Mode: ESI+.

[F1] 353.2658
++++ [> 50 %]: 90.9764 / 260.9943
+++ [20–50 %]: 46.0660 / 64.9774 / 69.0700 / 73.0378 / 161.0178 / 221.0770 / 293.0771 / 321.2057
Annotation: Fragments with one fitting formula: 69.0700 C5H9+, 46.0660 C2H8N+.

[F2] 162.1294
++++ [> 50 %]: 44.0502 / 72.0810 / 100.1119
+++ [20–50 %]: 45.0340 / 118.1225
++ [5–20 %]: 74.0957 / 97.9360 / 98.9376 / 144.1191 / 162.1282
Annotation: Fragments with one fitting formula: 100.1119 C6H14N+, 74.0957 C4H12N+, 72.0810 C4H10N+, 44.0502 C2H6N+.

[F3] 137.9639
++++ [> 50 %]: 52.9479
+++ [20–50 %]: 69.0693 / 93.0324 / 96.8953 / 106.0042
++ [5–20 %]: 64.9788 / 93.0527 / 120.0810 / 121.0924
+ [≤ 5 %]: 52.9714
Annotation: Not annotated.

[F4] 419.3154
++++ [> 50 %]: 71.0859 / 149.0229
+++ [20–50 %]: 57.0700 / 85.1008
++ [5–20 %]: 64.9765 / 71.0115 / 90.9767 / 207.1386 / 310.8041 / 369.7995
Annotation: Tentative formulas, best first: C26H43O4+, score 0.80. The first would be C26H42O4 as [M+H]+. Under C26H43O4+: assigned ions: 207.1386 C13H19O2+, 149.0229 C8H5O3+, 85.1008 C6H13+, 71.0859 C5H11+, 71.0115 C3H3O2+, 57.0700 C4H9+. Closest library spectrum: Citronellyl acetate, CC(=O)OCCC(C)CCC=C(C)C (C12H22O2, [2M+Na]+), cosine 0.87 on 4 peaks; too weak to name it.

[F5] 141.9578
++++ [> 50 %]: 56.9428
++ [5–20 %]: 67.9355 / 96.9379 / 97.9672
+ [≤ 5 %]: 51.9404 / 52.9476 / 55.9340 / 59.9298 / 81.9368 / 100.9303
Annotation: Reads as inorganic or metal-containing ion. Estimated probability 0.80.

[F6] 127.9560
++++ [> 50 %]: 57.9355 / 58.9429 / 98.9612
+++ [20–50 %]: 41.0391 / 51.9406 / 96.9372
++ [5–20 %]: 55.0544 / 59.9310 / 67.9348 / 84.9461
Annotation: Reads as inorganic or metal-containing ion. Estimated probability 0.80.

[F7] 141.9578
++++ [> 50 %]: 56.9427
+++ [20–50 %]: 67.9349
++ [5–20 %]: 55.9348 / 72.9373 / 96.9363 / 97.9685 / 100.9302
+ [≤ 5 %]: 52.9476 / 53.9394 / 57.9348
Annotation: Reads as inorganic or metal-containing ion. Estimated probability 0.80.

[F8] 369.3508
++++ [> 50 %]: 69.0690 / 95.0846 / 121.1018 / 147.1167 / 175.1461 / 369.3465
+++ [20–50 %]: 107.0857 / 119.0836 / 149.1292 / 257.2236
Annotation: Fragments with one fitting formula: 147.1167 C11H15+, 121.1018 C9H13+, 107.0857 C8H11+, 69.0690 C5H9+.

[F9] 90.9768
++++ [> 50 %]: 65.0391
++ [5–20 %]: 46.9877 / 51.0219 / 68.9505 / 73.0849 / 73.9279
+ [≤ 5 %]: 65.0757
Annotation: Losses from the precursor: CO2 to 46.9877.

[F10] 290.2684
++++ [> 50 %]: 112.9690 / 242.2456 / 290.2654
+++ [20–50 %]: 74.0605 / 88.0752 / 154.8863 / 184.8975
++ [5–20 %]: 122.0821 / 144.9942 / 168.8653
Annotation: Fragments with one fitting formula: 88.0752 C4H10NO+, 74.0605 C3H8NO+.

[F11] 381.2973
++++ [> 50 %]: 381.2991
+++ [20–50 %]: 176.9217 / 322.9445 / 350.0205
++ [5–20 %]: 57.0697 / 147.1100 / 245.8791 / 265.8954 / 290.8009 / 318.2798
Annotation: Ion formula probably C21H42NaO4+. This spectrum alone may not be enough to confirm it. Much of the strong signal is not assigned to this ion.

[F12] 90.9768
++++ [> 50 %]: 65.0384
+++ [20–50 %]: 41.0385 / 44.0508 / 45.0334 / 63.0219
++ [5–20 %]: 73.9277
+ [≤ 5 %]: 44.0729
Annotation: Unassigned.

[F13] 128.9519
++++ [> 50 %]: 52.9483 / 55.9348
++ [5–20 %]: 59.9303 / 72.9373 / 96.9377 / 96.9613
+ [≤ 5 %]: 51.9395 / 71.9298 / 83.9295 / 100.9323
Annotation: Reads as inorganic or metal-containing ion. Estimated probability 0.80.

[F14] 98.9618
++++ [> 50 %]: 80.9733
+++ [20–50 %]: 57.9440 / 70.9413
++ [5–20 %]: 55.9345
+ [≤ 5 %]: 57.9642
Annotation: Reads as inorganic or metal-containing ion. Estimated probability 0.80.

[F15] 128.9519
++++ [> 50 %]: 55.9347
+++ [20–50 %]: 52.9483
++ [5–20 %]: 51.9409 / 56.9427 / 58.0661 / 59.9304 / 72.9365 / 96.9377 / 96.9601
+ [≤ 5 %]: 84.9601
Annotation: Reads as inorganic or metal-containing ion. Estimated probability 0.80.

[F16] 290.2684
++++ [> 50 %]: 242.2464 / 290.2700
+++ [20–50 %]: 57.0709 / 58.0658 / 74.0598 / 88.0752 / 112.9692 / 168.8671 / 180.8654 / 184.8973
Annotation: Ion formula probably C16H36NO3+.

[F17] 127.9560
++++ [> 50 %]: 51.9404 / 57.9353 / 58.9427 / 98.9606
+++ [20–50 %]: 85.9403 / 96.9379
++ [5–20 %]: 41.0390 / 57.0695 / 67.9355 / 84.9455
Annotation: Reads as inorganic or metal-containing ion. Estimated probability 0.80.

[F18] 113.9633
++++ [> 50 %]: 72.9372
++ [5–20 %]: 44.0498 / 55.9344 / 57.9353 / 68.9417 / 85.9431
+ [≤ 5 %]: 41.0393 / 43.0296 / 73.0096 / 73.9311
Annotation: Reads as inorganic or metal-containing ion. Estimated probability 0.80.

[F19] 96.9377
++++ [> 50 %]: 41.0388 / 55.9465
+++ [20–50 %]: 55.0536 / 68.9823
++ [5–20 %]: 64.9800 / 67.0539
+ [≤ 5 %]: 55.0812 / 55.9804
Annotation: Reads as inorganic or metal-containing ion. Estimated probability 0.80.

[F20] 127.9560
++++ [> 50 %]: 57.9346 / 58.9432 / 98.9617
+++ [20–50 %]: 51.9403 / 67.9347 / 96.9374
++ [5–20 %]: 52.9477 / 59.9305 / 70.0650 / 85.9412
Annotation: Reads as inorganic or metal-containing ion. Estimated probability 0.80.

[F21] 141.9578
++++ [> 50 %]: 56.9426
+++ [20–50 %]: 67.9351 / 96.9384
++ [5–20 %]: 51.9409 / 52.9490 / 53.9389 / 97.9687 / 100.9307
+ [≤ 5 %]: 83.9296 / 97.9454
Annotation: Reads as inorganic or metal-containing ion. Estimated probability 0.80.

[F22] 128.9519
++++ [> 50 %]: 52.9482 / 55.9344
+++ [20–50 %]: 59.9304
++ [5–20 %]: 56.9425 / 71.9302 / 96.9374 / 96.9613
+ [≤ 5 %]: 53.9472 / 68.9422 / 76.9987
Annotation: Reads as inorganic or metal-containing ion. Estimated probability 0.80.

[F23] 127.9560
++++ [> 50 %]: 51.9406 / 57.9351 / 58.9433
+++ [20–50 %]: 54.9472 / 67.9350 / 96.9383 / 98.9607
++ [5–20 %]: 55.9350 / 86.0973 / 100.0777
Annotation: Reads as inorganic or metal-containing ion. Estimated probability 0.80.

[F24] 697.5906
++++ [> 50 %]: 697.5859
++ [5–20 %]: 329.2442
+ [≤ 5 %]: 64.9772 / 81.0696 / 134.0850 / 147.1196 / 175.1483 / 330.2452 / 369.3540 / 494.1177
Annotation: Probably CE 20:3, C47H78O2, as [M+Na]+. Estimated probability 0.76.
Fragment ions: 81.0696: C6H9+; 175.1483: C13H19+; 697.5859: precursor

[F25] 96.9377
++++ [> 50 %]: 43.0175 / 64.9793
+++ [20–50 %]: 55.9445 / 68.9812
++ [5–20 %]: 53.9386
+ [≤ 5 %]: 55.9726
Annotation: Reads as inorganic or metal-containing ion. Estimated probability 0.80.

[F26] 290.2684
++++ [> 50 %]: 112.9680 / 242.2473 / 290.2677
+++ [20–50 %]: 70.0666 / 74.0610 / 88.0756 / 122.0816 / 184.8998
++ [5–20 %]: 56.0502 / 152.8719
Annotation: C16H36NO3+; most likely C16H35NO3 as [M+H]+. No structure assigned.

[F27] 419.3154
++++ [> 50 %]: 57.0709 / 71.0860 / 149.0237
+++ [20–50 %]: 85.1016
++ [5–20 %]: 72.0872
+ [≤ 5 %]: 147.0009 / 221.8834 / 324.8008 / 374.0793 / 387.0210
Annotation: Tentative formulas, best first: C26H43O4+, score 0.82. The first would be C26H42O4 as [M+H]+. Under C26H43O4+: assigned ions: 149.0237 C8H5O3+, 85.1016 C6H13+, 71.0860 C5H11+, 57.0709 C4H9+. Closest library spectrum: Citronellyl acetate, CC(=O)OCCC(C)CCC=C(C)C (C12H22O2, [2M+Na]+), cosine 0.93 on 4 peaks; too weak to name it.

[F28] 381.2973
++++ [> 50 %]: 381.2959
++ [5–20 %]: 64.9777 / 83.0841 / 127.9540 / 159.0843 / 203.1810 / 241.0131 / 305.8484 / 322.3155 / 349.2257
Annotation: Fragments with one fitting formula: 83.0841 C6H11+.

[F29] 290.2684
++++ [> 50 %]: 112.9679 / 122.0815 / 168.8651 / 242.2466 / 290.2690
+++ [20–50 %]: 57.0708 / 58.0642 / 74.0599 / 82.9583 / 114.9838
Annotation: Ion formula probably C16H36NO3+.

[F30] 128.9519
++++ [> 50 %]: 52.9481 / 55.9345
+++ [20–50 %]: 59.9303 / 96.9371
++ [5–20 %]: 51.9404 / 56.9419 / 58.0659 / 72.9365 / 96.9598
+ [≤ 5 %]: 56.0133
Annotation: Reads as inorganic or metal-containing ion. Estimated probability 0.80.

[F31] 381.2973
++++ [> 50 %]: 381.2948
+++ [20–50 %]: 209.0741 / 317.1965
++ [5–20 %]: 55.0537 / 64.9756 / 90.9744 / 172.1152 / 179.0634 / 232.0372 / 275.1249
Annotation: Fragments with one fitting formula: 55.0537 C4H7+.

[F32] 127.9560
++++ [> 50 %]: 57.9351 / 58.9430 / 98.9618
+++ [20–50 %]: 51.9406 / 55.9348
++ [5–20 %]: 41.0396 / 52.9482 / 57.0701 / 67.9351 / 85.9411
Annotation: Reads as inorganic or metal-containing ion. Estimated probability 0.80.

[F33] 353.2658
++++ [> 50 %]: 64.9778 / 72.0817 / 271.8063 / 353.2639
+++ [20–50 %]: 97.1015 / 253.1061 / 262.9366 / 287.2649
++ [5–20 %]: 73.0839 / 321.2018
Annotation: Fragments with one fitting formula: 97.1015 C7H13+, 72.0817 C4H10N+.

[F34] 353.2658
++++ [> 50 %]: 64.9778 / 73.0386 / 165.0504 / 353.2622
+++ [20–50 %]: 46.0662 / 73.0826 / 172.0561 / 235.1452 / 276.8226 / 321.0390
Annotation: Fragments with one fitting formula: 73.0386 C2H5N2O+, 46.0662 C2H8N+.

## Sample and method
Source: Homo sapiens
Instrument: 6545 Q-TOF LC/MS
Study: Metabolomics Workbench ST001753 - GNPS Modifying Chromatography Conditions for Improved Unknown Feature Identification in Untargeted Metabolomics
Keywords: GNPS
